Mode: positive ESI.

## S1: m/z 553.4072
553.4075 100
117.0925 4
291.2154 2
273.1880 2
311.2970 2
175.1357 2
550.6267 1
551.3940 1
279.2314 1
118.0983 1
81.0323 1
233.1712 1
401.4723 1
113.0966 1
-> Composition C30H58NaO7+; not identified further. Another ion of the same compound would help confirm this. Retention time: 8.8 min.

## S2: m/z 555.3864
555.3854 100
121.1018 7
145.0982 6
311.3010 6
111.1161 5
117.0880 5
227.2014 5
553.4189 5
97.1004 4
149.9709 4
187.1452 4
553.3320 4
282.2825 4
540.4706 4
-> Tentative composition C29H56NaO8+. Another ion of the same compound would help confirm this. Retention time: 8.5 min.

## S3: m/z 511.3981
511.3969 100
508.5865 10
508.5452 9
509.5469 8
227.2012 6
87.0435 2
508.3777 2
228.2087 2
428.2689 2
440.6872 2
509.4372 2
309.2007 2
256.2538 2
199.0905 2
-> Tentative composition C28H56NaO6+. This scan alone may not settle the call. Retention time: 8.7 min.

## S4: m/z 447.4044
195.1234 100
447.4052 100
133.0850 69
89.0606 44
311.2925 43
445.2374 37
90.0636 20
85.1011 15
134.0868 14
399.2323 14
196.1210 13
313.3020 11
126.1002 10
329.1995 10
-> Tentative composition C26H55O5+. Retention time: 8.5 min.

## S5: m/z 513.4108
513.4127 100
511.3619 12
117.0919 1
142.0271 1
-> Tentative composition C28H58NaO6+. Another ion of the same compound would help confirm this. Retention time: 8.5 min.

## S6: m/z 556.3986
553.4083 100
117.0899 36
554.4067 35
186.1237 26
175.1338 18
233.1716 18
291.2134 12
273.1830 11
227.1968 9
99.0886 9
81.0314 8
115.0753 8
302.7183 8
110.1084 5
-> Tentative composition C34H54NO5+. This scan alone may not settle the call. Much of the strong signal is not assigned to this ion. Retention time: 8.8 min.

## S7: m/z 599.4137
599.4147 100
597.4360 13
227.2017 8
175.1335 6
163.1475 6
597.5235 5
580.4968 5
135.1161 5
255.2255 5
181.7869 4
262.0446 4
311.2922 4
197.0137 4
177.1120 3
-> Tentative composition C33H59O9+. This scan alone may not settle the call. Retention time: 8.5 min.

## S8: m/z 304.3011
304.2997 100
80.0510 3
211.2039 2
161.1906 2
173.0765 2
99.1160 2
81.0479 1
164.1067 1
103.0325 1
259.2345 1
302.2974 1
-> Tentative composition C21H38N+. This scan alone may not settle the call. Retention time: 9.0 min.

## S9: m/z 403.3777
151.0958 100 C6H15O4+
133.0836 28
89.0607 22
111.1172 13 C8H15+
401.2893 11
183.2074 10
403.3747 9 C24H51O4+ (precursor)
97.0998 9
197.2394 9
113.1314 8 C8H17+
107.0697 8 C4H11O3+
255.2730 7
81.0695 7 C6H9+
141.1555 7
-> Ion C24H51O4+, likely [M+H]+ of C24H50O4; structure open. This scan alone may not settle the call. (p = 0.90). Retention time: 8.6 min.
Ranked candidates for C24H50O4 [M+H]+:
- 2-[2-(2-octadecoxyethoxy)ethoxy]ethanol, CCCCCCCCCCCCCCCCCCOCCOCCOCCO 31%
- none of these 69%

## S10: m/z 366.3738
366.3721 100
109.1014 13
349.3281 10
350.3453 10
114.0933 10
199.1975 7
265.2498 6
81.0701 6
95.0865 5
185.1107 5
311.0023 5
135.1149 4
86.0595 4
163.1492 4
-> Composition C24H48NO+; not identified further. This scan alone may not settle the call. Retention time: 9.0 min.

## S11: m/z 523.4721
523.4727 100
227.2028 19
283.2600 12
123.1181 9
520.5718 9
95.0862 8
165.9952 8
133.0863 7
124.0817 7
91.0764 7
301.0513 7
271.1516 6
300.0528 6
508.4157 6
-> By mass alone: 133.0863 C6H13O3+, 95.0862 C7H11+. Possible markers: 133.0863 (polyethylene glycol unit). Retention time: 8.9 min.

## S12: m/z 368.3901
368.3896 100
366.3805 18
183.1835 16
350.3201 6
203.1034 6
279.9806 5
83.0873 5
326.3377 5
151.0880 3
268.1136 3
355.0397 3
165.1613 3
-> Tentative composition C24H50NO+. This scan alone may not settle the call. Retention time: 8.9 min.

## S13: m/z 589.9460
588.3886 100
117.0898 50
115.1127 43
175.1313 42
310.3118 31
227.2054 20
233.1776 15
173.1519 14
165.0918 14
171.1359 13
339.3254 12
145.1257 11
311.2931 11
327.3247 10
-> No annotation. Retention time: 8.6 min.

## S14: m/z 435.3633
98.9842 100 H4O4P+
116.9949 20
433.2937 6
197.0118 6
178.9714 4
435.3659 4
267.1706 4
171.1486 3
361.1428 3
169.1953 3
346.0270 3
163.0768 3
174.1369 3
153.1126 2
-> [M+H]+ of C24H51O4P; best candidate, uncertain: Tris(2-ethylhexyl)phosphate, CCCCC(CC)COP(=O)(OCC(CC)CCCC)OCC(CC)CCCC. Likely class: Organic phosphoric acids and derivatives. (p = 0.65). Retention time: 8.8 min.
Ranked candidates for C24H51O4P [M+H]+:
- Tris(2-ethylhexyl)phosphate, CCCCC(CC)COP(=O)(OCC(CC)CCCC)OCC(CC)CCCC 65%
- dodecyl dihexyl phosphate, CCCCCCCCCCCCOP(=O)(OCCCCCC)OCCCCCC 5%
- none of these 30%

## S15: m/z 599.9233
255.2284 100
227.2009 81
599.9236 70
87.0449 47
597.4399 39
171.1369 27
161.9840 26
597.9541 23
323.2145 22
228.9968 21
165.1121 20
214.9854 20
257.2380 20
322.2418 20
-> By mass alone: 87.0449 C4H7O2+. Retention time: 9.0 min.

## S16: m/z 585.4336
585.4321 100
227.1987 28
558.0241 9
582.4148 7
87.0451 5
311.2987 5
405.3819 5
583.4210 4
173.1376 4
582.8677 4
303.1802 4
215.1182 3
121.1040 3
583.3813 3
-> Tentative composition C31H62NaO8+. Retention time: 8.5 min.

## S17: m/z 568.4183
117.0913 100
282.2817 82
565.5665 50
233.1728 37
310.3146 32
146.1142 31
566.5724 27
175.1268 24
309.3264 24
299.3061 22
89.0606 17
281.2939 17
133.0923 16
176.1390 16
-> Tentative composition C32H58NO7+. This scan alone may not settle the call. Much of the strong signal is not assigned to this ion. Retention time: 9.0 min.

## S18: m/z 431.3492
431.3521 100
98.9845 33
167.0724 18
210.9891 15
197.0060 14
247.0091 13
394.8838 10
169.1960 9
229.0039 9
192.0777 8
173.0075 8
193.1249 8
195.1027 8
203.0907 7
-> Tentative composition C28H47O3+. This scan alone may not settle the call. Retention time: 8.8 min.

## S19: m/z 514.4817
496.4700 100 C31H62NO3+ (H2O lost)
242.2452 43
514.4785 42 C31H64NO4+ (precursor)
497.4804 16
225.2420 14
478.4592 13 C31H60NO2+ (2 H2O lost)
316.2463 13 C17H34NO4+
224.2355 11 C15H30N+
307.1072 11
87.0428 10 C4H7O2+
133.0837 10
185.0759 10
512.5322 10
111.0789 9
-> Probably Cer 31:0;O3, C31H63NO4, as [M+H]+. (p = 0.75). Retention time: 8.9 min.

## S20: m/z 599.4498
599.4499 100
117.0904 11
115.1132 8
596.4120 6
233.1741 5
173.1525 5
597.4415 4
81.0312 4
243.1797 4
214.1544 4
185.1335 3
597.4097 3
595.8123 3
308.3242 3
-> Tentative composition C34H63O8+. This scan alone may not settle the call. Retention time: 8.6 min.

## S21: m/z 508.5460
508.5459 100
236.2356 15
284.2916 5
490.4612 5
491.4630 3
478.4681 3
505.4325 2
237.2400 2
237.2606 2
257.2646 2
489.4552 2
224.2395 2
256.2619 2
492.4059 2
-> Tentative composition C34H70NO+. Retention time: 9.0 min.

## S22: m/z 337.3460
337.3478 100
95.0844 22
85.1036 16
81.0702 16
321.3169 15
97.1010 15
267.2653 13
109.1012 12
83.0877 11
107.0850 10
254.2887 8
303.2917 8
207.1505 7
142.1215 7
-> Composition C23H45O+; not identified further. This scan alone may not settle the call. Retention time: 8.7 min.

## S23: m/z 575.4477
255.2320 100 C16H31O2+
171.1376 71 C10H19O2+
199.1716 35
227.1992 31 C14H27O2+
256.2327 23
572.4164 19
172.1428 15
279.2311 15 C18H31O2+
352.2484 13
263.2354 12 C18H31O+
334.2416 12
573.4877 11
561.4837 10
257.2394 10
-> Tentative composition C32H63O8+. This scan alone may not settle the call. (p = 0.88). Retention time: 8.7 min.
Ranked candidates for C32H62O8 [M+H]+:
- CCCCCCCCCCCC(=O)OCCOCCOCCOCCOCCOC(=O)CCCCCCCCC 10%
- none of these 90%

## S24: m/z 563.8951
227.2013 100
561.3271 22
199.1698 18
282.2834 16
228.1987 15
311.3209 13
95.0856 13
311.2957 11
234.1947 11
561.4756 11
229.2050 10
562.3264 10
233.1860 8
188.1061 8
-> By mass alone: 95.0856 C7H11+. Retention time: 8.6 min.

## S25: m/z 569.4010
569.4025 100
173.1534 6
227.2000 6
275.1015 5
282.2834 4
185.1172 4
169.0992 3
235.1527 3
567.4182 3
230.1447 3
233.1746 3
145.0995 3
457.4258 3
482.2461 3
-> Tentative composition C30H58NaO8+. This scan alone may not settle the call. Retention time: 8.5 min.

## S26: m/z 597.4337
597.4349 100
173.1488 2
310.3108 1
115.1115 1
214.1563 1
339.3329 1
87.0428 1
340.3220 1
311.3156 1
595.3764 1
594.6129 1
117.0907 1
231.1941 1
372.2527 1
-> Tentative composition C32H62NaO8+. Another ion of the same compound would help confirm this. Retention time: 8.7 min.

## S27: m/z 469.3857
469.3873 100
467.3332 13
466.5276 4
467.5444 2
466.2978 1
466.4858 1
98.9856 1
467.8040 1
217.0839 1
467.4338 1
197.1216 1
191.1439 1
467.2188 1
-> Tentative composition C26H54NaO5+. Another ion of the same compound would help confirm this. Retention time: 8.6 min.

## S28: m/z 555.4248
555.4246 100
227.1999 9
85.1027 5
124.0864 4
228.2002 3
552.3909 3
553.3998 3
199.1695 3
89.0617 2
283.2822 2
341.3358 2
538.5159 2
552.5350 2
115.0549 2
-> Composition C30H60NaO7+; not identified further. This scan alone may not settle the call. Retention time: 8.7 min.

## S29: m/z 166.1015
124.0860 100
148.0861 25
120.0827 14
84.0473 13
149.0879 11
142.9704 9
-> Not annotated. Retention time: 8.8 min.

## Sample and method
Species: Homo sapiens
Instrument: maXis
Study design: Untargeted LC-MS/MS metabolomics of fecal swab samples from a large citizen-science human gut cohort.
Material: feces
Clinical group: healthy
Extract: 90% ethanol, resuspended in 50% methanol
Dataset: AmericanGut3K dataset
